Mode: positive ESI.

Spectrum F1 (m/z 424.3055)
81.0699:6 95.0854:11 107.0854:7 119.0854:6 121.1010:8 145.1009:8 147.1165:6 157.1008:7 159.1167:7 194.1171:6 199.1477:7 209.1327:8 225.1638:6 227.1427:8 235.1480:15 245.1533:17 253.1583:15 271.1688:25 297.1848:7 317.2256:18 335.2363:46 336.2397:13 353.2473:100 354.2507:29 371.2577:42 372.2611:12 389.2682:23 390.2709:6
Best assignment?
[M+NH4]+ of C24H38O5; best candidate, uncertain: 7-Ketodeoxycholic acid, CC(CCC(=O)O)C1CCC2C3C(=O)CC4CC(O)CCC4(C)C3CC(O)C12C. Class: Steroids and steroid derivatives. Eluted at 4.0 min.
Possible structures for C24H38O5 [M+NH4]+ (probability): 7-Ketodeoxycholic acid, CC(CCC(=O)O)C1CCC2C3C(=O)CC4CC(O)CCC4(C)C3CC(O)C12C (0.66); not listed (0.34)
Fragment ions: 389.2682: C24H37O4+ (loss of H2O + NH3); 371.2577: C24H35O3+ (loss of 2 H2O + NH3); 353.2473: C24H33O2+ (loss of H9NO3); 335.2363: C24H31O+ (loss of H11NO4); 227.1427: C16H19O+; 225.1638: C17H21+; 209.1327: C16H17+; 199.1477: C15H19+; 194.1171: C11H16NO2+; 159.1167: C12H15+; 157.1008: C12H13+; 147.1165: C11H15+; 145.1009: C11H13+; 121.1010: C9H13+; 119.0854: C9H11+; 107.0854: C8H11+; 95.0854: C7H11+; 81.0699: C6H9+

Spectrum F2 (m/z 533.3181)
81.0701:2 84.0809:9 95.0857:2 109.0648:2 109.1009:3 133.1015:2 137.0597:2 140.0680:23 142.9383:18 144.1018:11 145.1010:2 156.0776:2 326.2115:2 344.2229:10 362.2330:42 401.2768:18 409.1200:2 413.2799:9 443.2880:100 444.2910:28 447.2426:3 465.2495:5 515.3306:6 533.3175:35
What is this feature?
Ion formula probably C27H46N2NaO7+. This ion alone may not settle the call. Eluted at 3.8 min.
Fragment ions: 533.3175: precursor; 401.2768: C22H38N2NaO3+; 362.2330: C21H32NO4+; 344.2229: C21H30NO3+; 144.1018: C7H14NO2+; 140.0680: C5H11NNaO2+; 84.0809: C5H10N+

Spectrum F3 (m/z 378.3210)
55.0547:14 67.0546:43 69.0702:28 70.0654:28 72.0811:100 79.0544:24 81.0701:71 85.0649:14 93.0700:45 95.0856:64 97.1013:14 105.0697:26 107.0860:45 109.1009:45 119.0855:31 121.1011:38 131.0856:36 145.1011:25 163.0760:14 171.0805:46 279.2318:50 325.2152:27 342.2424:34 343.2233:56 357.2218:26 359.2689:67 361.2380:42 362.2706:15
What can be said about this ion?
Ion formula probably C20H44NO5+. This scan alone may not settle the call. Eluted at 3.7 min.
Fragment ions: 279.2318: C18H31O2+ (loss of C2H13NO3); 145.1011: C11H13+; 131.0856: C10H11+; 121.1011: C9H13+; 119.0855: C9H11+; 109.1009: C8H13+; 107.0860: C8H11+; 105.0697: C8H9+; 97.1013: C7H13+; 95.0856: C7H11+; 93.0700: C7H9+; 85.0649: C5H9O+; 81.0701: C6H9+; 79.0544: C6H7+; 69.0702: C5H9+; 67.0546: C5H7+; 55.0547: C4H7+

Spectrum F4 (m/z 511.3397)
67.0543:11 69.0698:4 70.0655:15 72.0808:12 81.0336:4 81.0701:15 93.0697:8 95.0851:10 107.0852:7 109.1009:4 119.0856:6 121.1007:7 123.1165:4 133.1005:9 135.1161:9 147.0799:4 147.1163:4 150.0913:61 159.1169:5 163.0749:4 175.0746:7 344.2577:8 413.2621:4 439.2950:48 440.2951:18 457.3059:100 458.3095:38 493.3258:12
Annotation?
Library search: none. Formula candidates: C27H47N2O7+ (score 0.23, explains 95%). By mass alone: 159.1169 C12H15+, 121.1007 C9H13+, 119.0856 C9H11+, 107.0852 C8H11+, 95.0851 C7H11+, 93.0697 C7H9+, 81.0701 C6H9+, 72.0808 C4H10N+, 70.0655 C4H8N+, 67.0543 C5H7+. Eluted at 3.9 min.

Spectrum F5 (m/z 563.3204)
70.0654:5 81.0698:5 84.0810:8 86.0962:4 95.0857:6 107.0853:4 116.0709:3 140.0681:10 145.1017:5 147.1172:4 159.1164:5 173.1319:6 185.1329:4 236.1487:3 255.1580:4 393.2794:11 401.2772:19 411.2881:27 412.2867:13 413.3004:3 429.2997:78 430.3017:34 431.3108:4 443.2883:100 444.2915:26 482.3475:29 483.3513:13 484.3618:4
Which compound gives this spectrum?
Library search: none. Formula: undetermined. By mass alone: 173.1319 C13H17+, 159.1164 C12H15+, 145.1017 C11H13+, 95.0857 C7H11+, 84.0810 C5H10N+, 81.0698 C6H9+, 70.0654 C4H8N+. Eluted at 3.8 min.

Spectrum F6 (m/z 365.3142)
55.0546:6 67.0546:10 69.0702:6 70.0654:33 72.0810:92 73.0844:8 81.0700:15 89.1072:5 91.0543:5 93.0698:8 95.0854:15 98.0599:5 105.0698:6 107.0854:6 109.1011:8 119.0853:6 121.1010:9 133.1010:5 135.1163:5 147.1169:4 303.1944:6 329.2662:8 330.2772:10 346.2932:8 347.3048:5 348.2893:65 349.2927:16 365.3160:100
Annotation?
A weak lead: FA 18:3;O amide of putrescine, C22H40N2O2, [M+H]+. Eluted at 4.0 min.
Fragment ions: 365.3160: precursor; 348.2893: C22H38NO2+ (loss of NH3); 347.3048: C22H39N2O+ (loss of H2O); 330.2772: C22H36NO+ (loss of H2O + NH3); 147.1169: C11H15+; 135.1163: C10H15+; 133.1010: C10H13+; 121.1010: C9H13+; 119.0853: C9H11+; 109.1011: C8H13+; 107.0854: C8H11+; 105.0698: C8H9+; 98.0599: C5H8NO+; 95.0854: C7H11+; 93.0698: C7H9+; 91.0543: C7H7+; 89.1072: C4H13N2+; 81.0700: C6H9+; 72.0810: C4H10N+; 70.0654: C4H8N+; 69.0702: C5H9+; 67.0546: C5H7+; 55.0546: C4H7+

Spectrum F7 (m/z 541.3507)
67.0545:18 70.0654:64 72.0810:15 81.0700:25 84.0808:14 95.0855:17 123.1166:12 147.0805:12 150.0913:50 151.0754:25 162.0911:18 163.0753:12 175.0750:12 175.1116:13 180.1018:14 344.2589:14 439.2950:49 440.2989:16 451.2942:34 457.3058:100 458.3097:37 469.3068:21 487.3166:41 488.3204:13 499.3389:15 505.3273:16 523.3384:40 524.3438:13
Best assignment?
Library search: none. Formula candidates: C25H53N2O8S+ (score 0.23, explains 100%); C28H49N2O8+ (score 0.15, explains 100%). Mass differences fit H2O to 523.3384, C2H2O to 499.3389. By mass alone: 123.1166 C9H15+, 95.0855 C7H11+, 84.0808 C5H10N+, 81.0700 C6H9+, 72.0810 C4H10N+, 70.0654 C4H8N+, 67.0545 C5H7+. Commonly read as 70.0654 (proline immonium), though other structures fit. Eluted at 3.8 min.

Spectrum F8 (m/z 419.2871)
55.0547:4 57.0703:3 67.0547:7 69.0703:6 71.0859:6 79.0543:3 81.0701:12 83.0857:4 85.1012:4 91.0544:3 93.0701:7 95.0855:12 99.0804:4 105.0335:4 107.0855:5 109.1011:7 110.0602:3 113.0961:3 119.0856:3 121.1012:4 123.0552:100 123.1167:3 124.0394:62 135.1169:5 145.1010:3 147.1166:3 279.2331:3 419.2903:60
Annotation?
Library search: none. Formula candidates: C24H39N2O4+ (score 0.11, explains 100%). By mass alone: 109.1011 C8H13+, 107.0855 C8H11+, 95.0855 C7H11+, 93.0701 C7H9+, 81.0701 C6H9+, 71.0859 C5H11+, 69.0703 C5H9+, 67.0547 C5H7+. Eluted at 3.8 min.

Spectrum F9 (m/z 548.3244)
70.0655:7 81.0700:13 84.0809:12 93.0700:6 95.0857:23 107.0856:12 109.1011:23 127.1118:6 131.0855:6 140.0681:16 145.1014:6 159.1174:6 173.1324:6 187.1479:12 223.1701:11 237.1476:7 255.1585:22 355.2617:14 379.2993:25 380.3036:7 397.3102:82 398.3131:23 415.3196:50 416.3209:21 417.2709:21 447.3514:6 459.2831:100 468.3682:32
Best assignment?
Composition C27H50NO8S+; not identified further. Class: Steroids and steroid derivatives. This scan alone may not settle the call. Eluted at 3.8 min.
Fragment ions: 468.3682: C27H50NO5+ (loss of SO3); 397.3102: C24H45O2S+; 355.2617: C24H35O2+; 255.1585: C14H23O4+; 237.1476: C14H21O3+; 223.1701: C14H23O2+; 187.1479: C14H19+; 173.1324: C13H17+; 159.1174: C12H15+; 145.1014: C11H13+; 131.0855: C10H11+; 127.1118: C8H15O+; 109.1011: C8H13+; 107.0856: C8H11+; 95.0857: C7H11+; 93.0700: C7H9+; 81.0700: C6H9+

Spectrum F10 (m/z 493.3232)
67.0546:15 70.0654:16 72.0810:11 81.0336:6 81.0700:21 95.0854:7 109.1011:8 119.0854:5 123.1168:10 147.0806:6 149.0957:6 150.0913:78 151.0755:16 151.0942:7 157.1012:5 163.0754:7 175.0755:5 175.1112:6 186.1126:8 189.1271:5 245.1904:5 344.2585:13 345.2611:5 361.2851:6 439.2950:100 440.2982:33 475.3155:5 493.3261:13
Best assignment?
Ion formula probably C27H45N2O6+. Eluted at 3.9 min.
Fragment ions: 493.3261: precursor; 475.3155: C27H43N2O5+ (loss of H2O); 439.2950: C27H39N2O3+ (loss of 3 H2O); 361.2851: C22H37N2O2+; 344.2585: C22H34NO2+; 245.1904: C17H25O+; 189.1271: C13H17O+; 186.1126: C9H16NO3+; 175.1112: C12H15O+; 175.0755: C11H11O2+; 163.0754: C10H11O2+; 157.1012: C12H13+; 151.0755: C9H11O2+; 150.0913: C9H12NO+; 149.0957: C10H13O+; 147.0806: C10H11O+; 123.1168: C9H15+; 119.0854: C9H11+; 109.1011: C8H13+; 95.0854: C7H11+; 81.0700: C6H9+; 81.0336: C5H5O+; 72.0810: C4H10N+; 70.0654: C4H8N+; 67.0546: C5H7+

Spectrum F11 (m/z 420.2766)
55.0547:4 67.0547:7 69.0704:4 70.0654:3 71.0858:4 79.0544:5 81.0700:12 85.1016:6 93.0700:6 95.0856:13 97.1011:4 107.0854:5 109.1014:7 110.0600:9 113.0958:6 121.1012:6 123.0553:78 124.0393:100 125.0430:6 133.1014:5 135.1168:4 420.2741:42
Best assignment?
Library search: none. Formula: undetermined. By mass alone: 121.1012 C9H13+, 109.1014 C8H13+, 95.0856 C7H11+, 93.0700 C7H9+, 85.1016 C6H13+, 81.0700 C6H9+, 67.0547 C5H7+. Eluted at 3.8 min.

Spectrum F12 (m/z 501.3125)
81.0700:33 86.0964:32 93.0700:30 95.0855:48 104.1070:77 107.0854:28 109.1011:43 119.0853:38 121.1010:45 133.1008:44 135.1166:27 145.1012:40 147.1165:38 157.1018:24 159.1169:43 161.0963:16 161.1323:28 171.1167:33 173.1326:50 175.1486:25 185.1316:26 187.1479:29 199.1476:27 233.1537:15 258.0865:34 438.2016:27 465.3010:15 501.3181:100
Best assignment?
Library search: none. Formula: undetermined. By mass alone: 173.1326 C13H17+, 171.1167 C13H15+, 161.1323 C12H17+, 159.1169 C12H15+, 157.1018 C12H13+, 147.1165 C11H15+, 145.1012 C11H13+, 135.1166 C10H15+, 133.1008 C10H13+, 121.1010 C9H13+, 119.0853 C9H11+, 109.1011 C8H13+, 107.0854 C8H11+, 104.1070 C5H14NO+, 95.0855 C7H11+, 93.0700 C7H9+, 86.0964 C5H12N+, 81.0700 C6H9+. Commonly read as 104.1070 (choline), 86.0964 (leucine or isoleucine immonium), though other structures fit. Eluted at 3.8 min.

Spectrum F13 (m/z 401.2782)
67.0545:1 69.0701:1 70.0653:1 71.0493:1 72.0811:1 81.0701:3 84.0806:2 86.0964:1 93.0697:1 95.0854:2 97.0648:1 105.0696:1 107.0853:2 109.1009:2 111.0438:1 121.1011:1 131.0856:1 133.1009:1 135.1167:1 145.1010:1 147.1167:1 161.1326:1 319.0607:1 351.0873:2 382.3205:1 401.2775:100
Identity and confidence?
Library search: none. Formula candidates: C24H37N2O3+ (score 0.19, explains 89%). By mass alone: 161.1326 C12H17+, 147.1167 C11H15+, 145.1010 C11H13+, 135.1167 C10H15+, 133.1009 C10H13+, 131.0856 C10H11+, 121.1011 C9H13+, 109.1009 C8H13+, 107.0853 C8H11+, 105.0696 C8H9+, 95.0854 C7H11+, 93.0697 C7H9+, 86.0964 C5H12N+, 84.0806 C5H10N+, 81.0701 C6H9+, 72.0811 C4H10N+, 70.0653 C4H8N+, 69.0701 C5H9+, 67.0545 C5H7+. Commonly read as 86.0964 (leucine or isoleucine immonium), 84.0806 (lysine or pipecolate immonium), 70.0653 (proline immonium), though other structures fit. Eluted at 3.8 min.

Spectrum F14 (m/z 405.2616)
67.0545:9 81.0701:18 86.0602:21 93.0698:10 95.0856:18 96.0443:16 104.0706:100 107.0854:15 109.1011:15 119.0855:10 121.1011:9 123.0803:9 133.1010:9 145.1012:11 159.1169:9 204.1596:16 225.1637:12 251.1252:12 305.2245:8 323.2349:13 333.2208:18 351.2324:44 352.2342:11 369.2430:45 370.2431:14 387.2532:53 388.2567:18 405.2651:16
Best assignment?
Composition C24H37O5+; not identified further. Class: Steroids and steroid derivatives. Eluted at 3.8 min.
Fragment ions: 405.2651: precursor; 387.2532: C24H35O4+ (loss of H2O); 369.2430: C24H33O3+ (loss of 2 H2O); 351.2324: C24H31O2+ (loss of 3 H2O); 333.2208: C24H29O+ (loss of H8O4); 323.2349: C23H31O+ (loss of CH6O4); 305.2245: C23H29+; 225.1637: C17H21+; 159.1169: C12H15+; 145.1012: C11H13+; 133.1010: C10H13+; 123.0803: C8H11O+; 121.1011: C9H13+; 119.0855: C9H11+; 109.1011: C8H13+; 107.0854: C8H11+; 95.0856: C7H11+; 93.0698: C7H9+; 81.0701: C6H9+; 67.0545: C5H7+

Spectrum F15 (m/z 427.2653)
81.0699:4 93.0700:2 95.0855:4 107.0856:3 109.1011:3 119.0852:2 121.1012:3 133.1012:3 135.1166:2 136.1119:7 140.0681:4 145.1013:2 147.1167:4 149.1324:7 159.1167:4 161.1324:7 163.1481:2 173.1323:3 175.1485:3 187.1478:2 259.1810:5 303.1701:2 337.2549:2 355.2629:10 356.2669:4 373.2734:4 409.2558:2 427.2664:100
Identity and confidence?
Ion formula probably C21H40NaO7+. This ion alone may not settle the call. Eluted at 3.9 min.
Fragment ions: 427.2664: precursor; 409.2558: C21H38NaO6+ (loss of H2O); 187.1478: C14H19+; 175.1485: C13H19+; 173.1323: C13H17+; 163.1481: C12H19+; 161.1324: C12H17+; 159.1167: C12H15+; 149.1324: C11H17+; 147.1167: C11H15+; 145.1013: C11H13+; 135.1166: C10H15+; 133.1012: C10H13+; 121.1012: C9H13+; 119.0852: C9H11+; 109.1011: C8H13+; 107.0856: C8H11+; 95.0855: C7H11+; 93.0700: C7H9+; 81.0699: C6H9+

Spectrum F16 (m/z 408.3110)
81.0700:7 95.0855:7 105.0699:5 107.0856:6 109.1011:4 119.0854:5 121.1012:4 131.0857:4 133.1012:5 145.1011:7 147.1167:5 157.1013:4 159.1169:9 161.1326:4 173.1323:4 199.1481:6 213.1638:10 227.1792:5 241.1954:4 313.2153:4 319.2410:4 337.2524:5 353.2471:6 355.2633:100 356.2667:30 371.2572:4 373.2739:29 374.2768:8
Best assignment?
Tentatively 7alpha-hydroxy-3-oxo-5beta-cholan-24-oate, CC(CCC(=O)O)C1CCC2C3C(O)CC4CC(=O)CCC4(C)C3CCC12C or a related isomer (C24H38O4, [M+NH4]+). Class: Steroids and steroid derivatives. Eluted at 3.7 min.
Possible structures for C24H38O4 [M+NH4]+ (probability): Apocholic acid, CC(CCC(=O)O)C1CCC2=C3CCC4CC(O)CCC4(C)C3CC(O)C21C (0.30); 7alpha-hydroxy-3-oxo-5beta-cholan-24-oate, CC(CCC(=O)O)C1CCC2C3C(O)CC4CC(=O)CCC4(C)C3CCC12C (0.12); not listed (0.58)
Fragment ions: 373.2739: C24H37O3+ (loss of H2O + NH3); 355.2633: C24H35O2+ (loss of 2 H2O + NH3); 337.2524: C24H33O+ (loss of H9NO3); 319.2410: C24H31+ (loss of H11NO4); 213.1638: C16H21+; 199.1481: C15H19+; 173.1323: C13H17+; 159.1169: C12H15+; 157.1013: C12H13+; 147.1167: C11H15+; 145.1011: C11H13+; 133.1012: C10H13+; 119.0854: C9H11+; 107.0856: C8H11+; 105.0699: C8H9+; 95.0855: C7H11+; 81.0700: C6H9+

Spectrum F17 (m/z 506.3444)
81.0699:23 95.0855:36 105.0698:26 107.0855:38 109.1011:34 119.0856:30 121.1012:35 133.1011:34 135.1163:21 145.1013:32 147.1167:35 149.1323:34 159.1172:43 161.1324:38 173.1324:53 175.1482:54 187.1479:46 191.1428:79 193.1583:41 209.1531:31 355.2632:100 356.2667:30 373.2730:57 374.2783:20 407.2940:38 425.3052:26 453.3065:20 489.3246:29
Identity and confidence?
C29H48NO6+; most likely C29H44O6 as [M+NH4]+. No structure assigned. Eluted at 4.0 min.
Fragment ions: 453.3065: C25H43NO6+•; 425.3052: C28H41O3+ (loss of CH7NO3); 407.2940: C28H39O2+ (loss of CH9NO4); 373.2730: C24H37O3+; 355.2632: C24H35O2+; 209.1531: C13H21O2+; 193.1583: C13H21O+; 191.1428: C13H19O+; 187.1479: C14H19+; 175.1482: C13H19+; 173.1324: C13H17+; 161.1324: C12H17+; 159.1172: C12H15+; 149.1323: C11H17+; 147.1167: C11H15+; 145.1013: C11H13+; 135.1163: C10H15+; 133.1011: C10H13+; 121.1012: C9H13+; 119.0856: C9H11+; 109.1011: C8H13+; 107.0855: C8H11+; 105.0698: C8H9+; 95.0855: C7H11+; 81.0699: C6H9+

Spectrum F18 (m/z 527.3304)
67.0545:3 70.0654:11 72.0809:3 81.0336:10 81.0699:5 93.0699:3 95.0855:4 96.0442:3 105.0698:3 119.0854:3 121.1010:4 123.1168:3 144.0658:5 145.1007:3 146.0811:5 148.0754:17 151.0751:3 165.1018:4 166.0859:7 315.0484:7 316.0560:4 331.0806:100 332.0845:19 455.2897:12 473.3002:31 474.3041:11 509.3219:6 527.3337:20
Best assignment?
Ion formula probably C27H47N2O8+. This scan alone may not settle the call. Some main peaks are unassigned, so the spectrum may be mixed. Eluted at 3.8 min.

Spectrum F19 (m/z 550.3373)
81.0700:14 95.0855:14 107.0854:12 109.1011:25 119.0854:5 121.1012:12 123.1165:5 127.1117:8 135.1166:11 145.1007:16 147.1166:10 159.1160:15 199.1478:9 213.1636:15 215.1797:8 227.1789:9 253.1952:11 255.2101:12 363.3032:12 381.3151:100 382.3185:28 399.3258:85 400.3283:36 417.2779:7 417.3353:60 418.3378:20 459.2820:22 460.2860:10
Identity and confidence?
Composition C27H52NO8S+; not identified further. Class: Steroids and steroid derivatives. Eluted at 3.8 min.
Fragment ions: 399.3258: C24H47O2S+; 255.2101: C19H27+; 253.1952: C19H25+; 227.1789: C17H23+; 215.1797: C16H23+; 213.1636: C16H21+; 199.1478: C15H19+; 159.1160: C12H15+; 147.1166: C11H15+; 145.1007: C11H13+; 135.1166: C10H15+; 127.1117: C8H15O+; 123.1165: C9H15+; 121.1012: C9H13+; 119.0854: C9H11+; 109.1011: C8H13+; 107.0854: C8H11+; 95.0855: C7H11+; 81.0700: C6H9+

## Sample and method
Source: Mus musculus
Acquired on: Q Exactive
Preparation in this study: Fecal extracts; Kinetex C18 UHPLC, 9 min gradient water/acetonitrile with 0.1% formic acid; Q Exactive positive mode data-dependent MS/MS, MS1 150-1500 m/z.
Material: feces
Method: C18 UHPLC, Q Exactive, positive mode
Strain: C57BL/6N
Dataset: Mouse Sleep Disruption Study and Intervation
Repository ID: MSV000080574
